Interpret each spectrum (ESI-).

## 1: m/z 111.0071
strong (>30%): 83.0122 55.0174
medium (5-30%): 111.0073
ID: C5H3O3-; most likely C5H4O3 as [M-H]-. No structure assigned. This scan alone may not settle the call. Eluted at 4.7 min. Collision energy 30.
Peak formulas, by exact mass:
  55.0174 C3H3O-
  83.0122 C4H3O2-
  111.0073 C5H3O3- (precursor)

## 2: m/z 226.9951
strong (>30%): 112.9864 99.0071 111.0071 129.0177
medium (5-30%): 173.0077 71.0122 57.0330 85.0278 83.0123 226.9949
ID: C6H8ClO7-; most likely C6H9ClO7 as [M-H]-. No structure assigned. Eluted at 4.8 min. Collision energy 30.
Peak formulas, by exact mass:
  57.0330 C3H5O-
  71.0122 C3H3O2-
  83.0123 C4H3O2-
  85.0278 C4H5O2-
  99.0071 C4H3O3-
  111.0071 C5H3O3-
  112.9864 C4HO4-
  129.0177 C5H5O4-
  173.0077 C6H5O6-
  226.9949 C6H8ClO7- (precursor)
Possible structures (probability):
  O=C1OC(C(O)CO)C2(O)OC12O as [M+Cl]- (8%)
  5-[(1S)-1,2-dihydroxyethyl]-4-hydroperoxyoxolane-2,3-dione, O=C1OC(C(O)CO)C(OO)C1=O as [M+Cl]- (7%)
  5-[(1S)-1,2-dihydroxyethyl]-3,3-dihydroxyoxolane-2,4-dione, O=C1OC(C(O)CO)C(=O)C1(O)O as [M+Cl]- (6%)
  O=C(O)C(O)C(O)C(Cl)C(O)C(=O)O as [M-H]- (in silico) (4%)
  none of these (75%)

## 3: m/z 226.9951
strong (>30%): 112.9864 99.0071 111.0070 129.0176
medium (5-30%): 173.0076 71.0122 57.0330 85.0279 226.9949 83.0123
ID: C6H8ClO7-; most likely C6H9ClO7 as [M-H]-. No structure assigned. Eluted at 4.9 min. Collision energy 30.
Peak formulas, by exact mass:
  57.0330 C3H5O-
  71.0122 C3H3O2-
  83.0123 C4H3O2-
  85.0279 C4H5O2-
  99.0071 C4H3O3-
  111.0070 C5H3O3-
  112.9864 C4HO4-
  129.0176 C5H5O4-
  173.0076 C6H5O6-
  226.9949 C6H8ClO7- (precursor)
Possible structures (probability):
  O=C1OC(C(O)CO)C2(O)OC12O as [M+Cl]- (8%)
  5-[(1S)-1,2-dihydroxyethyl]-4-hydroperoxyoxolane-2,3-dione, O=C1OC(C(O)CO)C(OO)C1=O as [M+Cl]- (7%)
  5-[(1S)-1,2-dihydroxyethyl]-3,3-dihydroxyoxolane-2,4-dione, O=C1OC(C(O)CO)C(=O)C1(O)O as [M+Cl]- (6%)
  O=C(O)C(O)C(O)C(Cl)C(O)C(=O)O as [M-H]- (in silico) (4%)
  none of these (75%)

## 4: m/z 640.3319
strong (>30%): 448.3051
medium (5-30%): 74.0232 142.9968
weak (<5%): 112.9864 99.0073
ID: By mass alone: 142.9968 C5H3O5-, 74.0232 C2H4NO2-. Candidate ion formulas, none certain: C32H50NO12-, score 0.37. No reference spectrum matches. Eluted at 4.8 min. Collision energy 30.

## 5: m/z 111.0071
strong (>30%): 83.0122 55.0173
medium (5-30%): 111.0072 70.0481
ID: C5H3O3-; most likely C5H4O3 as [M-H]-. No structure assigned. This scan alone may not settle the call. Eluted at 4.8 min. Collision energy 30.
Peak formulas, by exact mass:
  55.0173 C3H3O-
  83.0122 C4H3O2-
  111.0072 C5H3O3- (precursor)
Possible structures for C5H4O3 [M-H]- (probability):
  3-hydroxy-2H-pyran-2-one, O=c1occcc1O (26%)
  3-Hydroxy-4H-pyran-4-one, O=c1ccocc1O (5%)
  none of these (69%)

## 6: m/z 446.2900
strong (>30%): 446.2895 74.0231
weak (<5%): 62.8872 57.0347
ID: Tentative composition C26H40NO5-. Eluted at 4.9 min. Collision energy 30.
Peak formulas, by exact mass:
  74.0231 C2H4NO2-
  446.2895 C26H40NO5- (precursor)
Possible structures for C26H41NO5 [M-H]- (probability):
  7-oxo-glycolithocholate, CC(CCC(=O)NCC(=O)O)C1CCC2C3C(=O)CC4CC(O)CCC4(C)C3CCC12C (47%)
  none of these (53%)

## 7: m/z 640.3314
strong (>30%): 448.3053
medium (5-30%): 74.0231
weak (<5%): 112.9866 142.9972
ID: By mass alone: 74.0231 C2H4NO2-. Candidate ion formulas, none certain: C32H50NO12-, score 0.35. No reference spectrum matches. Eluted at 4.9 min. Collision energy 30.

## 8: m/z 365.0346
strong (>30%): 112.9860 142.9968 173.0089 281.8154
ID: Tentative composition C12H13O13-. Another ion of the same compound would help confirm this. Eluted at 4.7 min. Collision energy 30.
Peak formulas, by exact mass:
  112.9860 C4HO4-
  142.9968 C5H3O5-
  173.0089 C6H5O6-

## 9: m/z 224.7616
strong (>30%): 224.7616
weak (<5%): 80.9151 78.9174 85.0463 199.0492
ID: Likely inorganic or metal-containing ion. Eluted at 4.6 min. Collision energy 30.

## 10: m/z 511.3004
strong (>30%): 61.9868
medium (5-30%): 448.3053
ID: Candidate ion formulas, none certain: C26H43N2O8-, score 0.21. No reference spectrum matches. Eluted at 4.8 min. Collision energy 30.

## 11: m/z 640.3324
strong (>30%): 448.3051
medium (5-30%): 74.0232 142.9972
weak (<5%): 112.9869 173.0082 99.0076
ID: By mass alone: 142.9972 C5H3O5-, 74.0232 C2H4NO2-. Candidate ion formulas, none certain: C32H50NO12-, score 0.31. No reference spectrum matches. Eluted at 4.7 min. Collision energy 30.

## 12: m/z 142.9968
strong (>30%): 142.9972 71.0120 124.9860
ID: Tentative composition C5H3O5-. This scan alone may not settle the call. Eluted at 4.9 min. Collision energy 30.
Peak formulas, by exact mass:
  71.0120 C3H3O2-
  142.9972 C5H3O5- (precursor)

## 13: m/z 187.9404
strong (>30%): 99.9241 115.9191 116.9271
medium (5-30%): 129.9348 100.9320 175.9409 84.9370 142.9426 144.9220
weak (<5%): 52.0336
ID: Likely inorganic or metal-containing ion. Eluted at 4.9 min. Collision energy 30.

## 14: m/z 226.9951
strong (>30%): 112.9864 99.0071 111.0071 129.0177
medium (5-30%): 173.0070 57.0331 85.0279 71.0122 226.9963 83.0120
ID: C6H8ClO7-; most likely C6H9ClO7 as [M-H]-. No structure assigned. Eluted at 4.9 min. Collision energy 30.
Peak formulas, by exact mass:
  57.0331 C3H5O-
  71.0122 C3H3O2-
  83.0120 C4H3O2-
  85.0279 C4H5O2-
  99.0071 C4H3O3-
  111.0071 C5H3O3-
  112.9864 C4HO4-
  129.0177 C5H5O4-
  173.0070 C6H5O6-
  226.9963 C6H8ClO7- (precursor)
Possible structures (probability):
  O=C1OC(C(O)CO)C2(O)OC12O as [M+Cl]- (8%)
  5-[(1S)-1,2-dihydroxyethyl]-4-hydroperoxyoxolane-2,3-dione, O=C1OC(C(O)CO)C(OO)C1=O as [M+Cl]- (7%)
  5-[(1S)-1,2-dihydroxyethyl]-3,3-dihydroxyoxolane-2,4-dione, O=C1OC(C(O)CO)C(=O)C1(O)O as [M+Cl]- (6%)
  O=C(O)C(O)C(O)C(Cl)C(O)C(=O)O as [M-H]- (in silico) (4%)
  none of these (75%)

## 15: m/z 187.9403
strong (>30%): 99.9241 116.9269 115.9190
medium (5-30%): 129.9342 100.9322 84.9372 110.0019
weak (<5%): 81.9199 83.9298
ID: Likely inorganic or metal-containing ion. Eluted at 4.8 min. Collision energy 30.

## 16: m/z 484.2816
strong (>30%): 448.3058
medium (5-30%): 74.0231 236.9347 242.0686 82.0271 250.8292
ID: [M+Cl]- of C26H43NO5; probably Glycoursodeoxycholic acid, CC(CCC(=O)NCC(=O)O)C1CCC2C3C(O)CC4CC(O)CCC4(C)C3CCC12C or a near isomer. This scan alone may not settle the call. Eluted at 4.9 min. Collision energy 30.
Peak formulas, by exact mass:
  74.0231 C2H4NO2-
  448.3058 C26H42NO5-
Possible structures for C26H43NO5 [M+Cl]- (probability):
  glycodeoxycholic acid, CC(CCC(=O)NCC(=O)O)C1CCC2C3CCC4CC(O)CCC4(C)C3CC(O)C12C (29%)
  Glycoursodeoxycholic acid, CC(CCC(=O)NCC(=O)O)C1CCC2C3C(O)CC4CC(O)CCC4(C)C3CCC12C (16%)
  Glycohyodeoxycholic acid, CC(CCC(=O)NCC(=O)O)C1CCC2C3CC(O)C4CC(O)CCC4(C)C3CCC12C (4%)
  none of these (51%)

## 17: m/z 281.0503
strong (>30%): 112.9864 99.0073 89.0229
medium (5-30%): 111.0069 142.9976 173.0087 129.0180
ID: Tentative composition C9H13O10-. Eluted at 4.6 min. Collision energy 30.
Peak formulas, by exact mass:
  89.0229 C3H5O3-
  99.0073 C4H3O3-
  111.0069 C5H3O3-
  112.9864 C4HO4-
  129.0180 C5H5O4-
  142.9976 C5H3O5-
  173.0087 C6H5O6-
Possible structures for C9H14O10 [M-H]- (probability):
  2,3,5-trihydroxy-4-(2-hydroxypropanoyloxy)hexanedioic acid, CC(O)C(=O)OC(C(O)C(=O)O)C(O)C(O)C(=O)O (6%)
  O=C(O)CC(O)(CC(=O)OC(O)C(O)CO)C(=O)O (4%)
  O=C(O)C(C(=O)O)C1(O)OC(CO)C(O)C(O)C1O (in silico) (3%)
  none of these (87%)

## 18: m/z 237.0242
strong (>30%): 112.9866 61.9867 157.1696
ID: Tentative composition C7H9O9-. Eluted at 4.7 min. Collision energy 30.

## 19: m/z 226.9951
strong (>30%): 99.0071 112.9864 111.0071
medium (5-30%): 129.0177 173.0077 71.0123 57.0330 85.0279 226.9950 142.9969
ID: C6H8ClO7-; most likely C6H9ClO7 as [M-H]-. No structure assigned. Eluted at 4.7 min. Collision energy 30.
Peak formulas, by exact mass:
  57.0330 C3H5O-
  71.0123 C3H3O2-
  85.0279 C4H5O2-
  99.0071 C4H3O3-
  111.0071 C5H3O3-
  112.9864 C4HO4-
  129.0177 C5H5O4-
  142.9969 C5H3O5-
  173.0077 C6H5O6-
  226.9950 C6H8ClO7- (precursor)
Possible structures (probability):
  O=C1OC(C(O)CO)C2(O)OC12O as [M+Cl]- (8%)
  5-[(1S)-1,2-dihydroxyethyl]-4-hydroperoxyoxolane-2,3-dione, O=C1OC(C(O)CO)C(OO)C1=O as [M+Cl]- (7%)
  5-[(1S)-1,2-dihydroxyethyl]-3,3-dihydroxyoxolane-2,4-dione, O=C1OC(C(O)CO)C(=O)C1(O)O as [M+Cl]- (6%)
  O=C(O)C(O)C(O)C(Cl)C(O)C(=O)O as [M-H]- (in silico) (4%)
  none of these (75%)

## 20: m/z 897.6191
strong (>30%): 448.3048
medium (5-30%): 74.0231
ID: Tentative composition C52H85N2O10-. Eluted at 4.9 min. Collision energy 30.
Peak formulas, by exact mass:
  74.0231 C2H4NO2-

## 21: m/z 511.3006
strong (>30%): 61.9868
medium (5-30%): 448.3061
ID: Candidate ion formulas, none certain: C26H43N2O8-, score 0.17. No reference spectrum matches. Eluted at 4.8 min. Collision energy 30.

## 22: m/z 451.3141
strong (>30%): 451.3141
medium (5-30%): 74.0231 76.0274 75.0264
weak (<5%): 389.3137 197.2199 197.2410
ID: By mass alone: 74.0231 C2H4NO2-. Candidate ion formulas, none certain: C25H43N2O5-, score 0.23. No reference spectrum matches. Eluted at 4.8 min. Collision energy 30.

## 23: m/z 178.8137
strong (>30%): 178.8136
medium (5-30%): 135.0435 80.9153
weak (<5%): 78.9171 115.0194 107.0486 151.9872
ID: Likely inorganic or metal-containing ion. This scan alone may not settle the call. Eluted at 4.7 min. Collision energy 30.

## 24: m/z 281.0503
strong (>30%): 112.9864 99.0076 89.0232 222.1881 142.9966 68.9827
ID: Tentative composition C9H13O10-. Another ion of the same compound would help confirm this. Eluted at 4.8 min. Collision energy 30.
Peak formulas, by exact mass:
  89.0232 C3H5O3-
  99.0076 C4H3O3-
  112.9864 C4HO4-
  142.9966 C5H3O5-

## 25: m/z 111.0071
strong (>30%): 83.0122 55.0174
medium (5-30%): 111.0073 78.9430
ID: C5H3O3-; most likely C5H4O3 as [M-H]-. No structure assigned. This scan alone may not settle the call. Eluted at 4.8 min. Collision energy 30.
Peak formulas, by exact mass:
  55.0174 C3H3O-
  83.0122 C4H3O2-
  111.0073 C5H3O3- (precursor)

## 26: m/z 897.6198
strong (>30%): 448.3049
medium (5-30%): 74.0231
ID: Tentative composition C52H85N2O10-. Eluted at 4.8 min. Collision energy 30.
Peak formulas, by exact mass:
  74.0231 C2H4NO2-

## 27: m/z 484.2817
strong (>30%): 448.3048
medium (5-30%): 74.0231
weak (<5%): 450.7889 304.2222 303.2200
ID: Tentatively Glycoursodeoxycholic acid, CC(CCC(=O)NCC(=O)O)C1CCC2C3C(O)CC4CC(O)CCC4(C)C3CCC12C or a related isomer (C26H43NO5, [M+Cl]-). This scan alone may not settle the call. Eluted at 4.8 min. Collision energy 30.
Peak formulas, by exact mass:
  74.0231 C2H4NO2-
  448.3048 C26H42NO5-
Possible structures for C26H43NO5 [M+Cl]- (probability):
  glycodeoxycholic acid, CC(CCC(=O)NCC(=O)O)C1CCC2C3CCC4CC(O)CCC4(C)C3CC(O)C12C (30%)
  Glycoursodeoxycholic acid, CC(CCC(=O)NCC(=O)O)C1CCC2C3C(O)CC4CC(O)CCC4(C)C3CCC12C (21%)
  Glycohyodeoxycholic acid, CC(CCC(=O)NCC(=O)O)C1CCC2C3CC(O)C4CC(O)CCC4(C)C3CCC12C (5%)
  none of these (44%)

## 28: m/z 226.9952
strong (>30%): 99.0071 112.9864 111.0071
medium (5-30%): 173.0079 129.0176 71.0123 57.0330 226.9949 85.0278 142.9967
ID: C6H8ClO7-; most likely C6H9ClO7 as [M-H]-. No structure assigned. Eluted at 4.8 min. Collision energy 30.
Peak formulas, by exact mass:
  57.0330 C3H5O-
  71.0123 C3H3O2-
  85.0278 C4H5O2-
  99.0071 C4H3O3-
  111.0071 C5H3O3-
  112.9864 C4HO4-
  129.0176 C5H5O4-
  142.9967 C5H3O5-
  173.0079 C6H5O6-
  226.9949 C6H8ClO7- (precursor)
Possible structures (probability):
  O=C1OC(C(O)CO)C2(O)OC12O as [M+Cl]- (8%)
  5-[(1S)-1,2-dihydroxyethyl]-4-hydroperoxyoxolane-2,3-dione, O=C1OC(C(O)CO)C(OO)C1=O as [M+Cl]- (7%)
  5-[(1S)-1,2-dihydroxyethyl]-3,3-dihydroxyoxolane-2,4-dione, O=C1OC(C(O)CO)C(=O)C1(O)O as [M+Cl]- (6%)
  O=C(O)C(O)C(O)C(Cl)C(O)C(=O)O as [M-H]- (in silico) (4%)
  none of these (75%)

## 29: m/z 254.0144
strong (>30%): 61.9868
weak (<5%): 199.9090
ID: Likely inorganic or metal-containing ion. Eluted at 4.8 min. Collision energy 30.

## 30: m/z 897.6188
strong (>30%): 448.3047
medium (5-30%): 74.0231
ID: Tentative composition C52H85N2O10-. Eluted at 4.8 min. Collision energy 30.
Peak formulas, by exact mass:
  74.0231 C2H4NO2-

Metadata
MS platform: Thermo Q Exactive Plus Orbitrap
Method: HILIC, negative mode
Run type: pooled QC
Sample: material: Jejunum
Project: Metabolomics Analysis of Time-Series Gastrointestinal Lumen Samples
